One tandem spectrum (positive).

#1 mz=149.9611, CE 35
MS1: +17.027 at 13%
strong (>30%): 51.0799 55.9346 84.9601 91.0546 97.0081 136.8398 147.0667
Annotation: Reads as inorganic or metal-containing ion. A better scan would help confirm this. It comes off at 2.1 min.

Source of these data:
Sample origin: Vibrio cholerae
Acquired on: Thermo Fusion Orbitrap
Study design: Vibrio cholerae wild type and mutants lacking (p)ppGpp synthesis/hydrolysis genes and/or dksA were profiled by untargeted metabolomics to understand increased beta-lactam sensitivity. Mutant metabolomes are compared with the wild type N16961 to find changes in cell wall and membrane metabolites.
Strain: N16961 background
Material: bacterial cells
Method: rp pos
Sample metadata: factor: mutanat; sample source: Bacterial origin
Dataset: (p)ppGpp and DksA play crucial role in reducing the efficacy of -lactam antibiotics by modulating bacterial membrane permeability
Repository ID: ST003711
